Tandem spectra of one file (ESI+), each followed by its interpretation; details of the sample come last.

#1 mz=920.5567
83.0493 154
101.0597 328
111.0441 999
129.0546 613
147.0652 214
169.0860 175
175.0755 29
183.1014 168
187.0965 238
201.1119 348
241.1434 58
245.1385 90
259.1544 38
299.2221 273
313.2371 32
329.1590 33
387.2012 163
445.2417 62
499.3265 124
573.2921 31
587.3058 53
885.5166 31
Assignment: By mass alone: 129.0546 C6H9O3+, 111.0441 C6H7O2+, 101.0597 C5H9O2+, 83.0493 C5H7O+. Formula: undetermined. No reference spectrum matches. Retention time: 440 s.

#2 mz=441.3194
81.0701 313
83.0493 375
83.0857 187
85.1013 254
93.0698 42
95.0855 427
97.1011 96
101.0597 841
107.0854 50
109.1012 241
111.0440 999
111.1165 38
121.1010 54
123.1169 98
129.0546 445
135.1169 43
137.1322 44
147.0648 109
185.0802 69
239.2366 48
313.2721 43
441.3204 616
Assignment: Tentative composition C25H45O6+. Retention time: 441 s.
Assigned peaks: 441.3204 precursor | 313.2721 C19H37O3+ | 239.2366 C16H31O+ | 185.0802 C9H13O4+ | 147.0648 C6H11O4+ | 137.1322 C10H17+ | 135.1169 C10H15+ | 129.0546 C6H9O3+ | 123.1169 C9H15+ | 121.1010 C9H13+ | 111.0440 C6H7O2+ | 109.1012 C8H13+ | 107.0854 C8H11+ | 101.0597 C5H9O2+ | 97.1011 C7H13+ | 95.0855 C7H11+ | 93.0698 C7H9+ | 85.1013 C6H13+ | 83.0857 C6H11+ | 83.0493 C5H7O+ | 81.0701 C6H9+

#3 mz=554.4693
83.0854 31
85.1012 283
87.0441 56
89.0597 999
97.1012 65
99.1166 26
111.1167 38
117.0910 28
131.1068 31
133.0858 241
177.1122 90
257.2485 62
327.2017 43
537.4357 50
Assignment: By mass alone: 133.0858 C6H13O3+, 97.1012 C7H13+, 89.0597 C4H9O2+, 87.0441 C4H7O2+, 85.1012 C6H13+. Formula: undetermined. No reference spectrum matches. Retention time: 443 s.

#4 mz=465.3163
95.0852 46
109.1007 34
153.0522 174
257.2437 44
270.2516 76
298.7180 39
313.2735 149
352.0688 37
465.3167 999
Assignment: By mass alone: 109.1007 C8H13+, 95.0852 C7H11+. Formula: undetermined. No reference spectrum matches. Retention time: 462 s.

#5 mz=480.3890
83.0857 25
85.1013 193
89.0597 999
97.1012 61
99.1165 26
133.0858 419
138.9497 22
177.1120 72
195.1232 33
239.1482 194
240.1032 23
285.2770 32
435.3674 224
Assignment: Tentative composition C25H54NO7+. Retention time: 464 s.
Assigned peaks: 435.3674 C24H51O6+ (loss of CH3NO) | 239.1482 C10H23O6+ | 97.1012 C7H13+ | 85.1013 C6H13+

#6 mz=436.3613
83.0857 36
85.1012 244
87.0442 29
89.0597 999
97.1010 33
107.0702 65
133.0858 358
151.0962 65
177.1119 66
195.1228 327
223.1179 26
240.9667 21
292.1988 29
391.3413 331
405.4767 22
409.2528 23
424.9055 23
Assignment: C23H50NO6+; most likely C23H46O6 as [M+NH4]+. No structure assigned. Retention time: 467 s.
Assigned peaks: 391.3413 C22H47O5+ (loss of CH3NO) | 195.1228 C8H19O5+ | 151.0962 C6H15O4+ | 107.0702 C4H11O3+ | 85.1012 C6H13+
Structure candidates for C23H46O6 [M+NH4]+, most likely first: CCCCCCCCCCCCCCOCCOCCOCCOCCOC=O (in silico) (0.14) | something else (0.86)

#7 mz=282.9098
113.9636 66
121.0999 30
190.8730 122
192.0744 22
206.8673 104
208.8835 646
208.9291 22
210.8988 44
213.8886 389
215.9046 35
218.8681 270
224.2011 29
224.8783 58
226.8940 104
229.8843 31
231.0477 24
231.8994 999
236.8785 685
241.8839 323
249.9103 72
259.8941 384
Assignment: Likely inorganic or metal-containing ion. Retention time: 585 s.

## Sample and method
Study organism: Homo sapiens
Mass spectrometer: Q Exactive
Material: surface swab
Setting: house
Extract: ethanol
Data set: Homechem LCMS data
Repository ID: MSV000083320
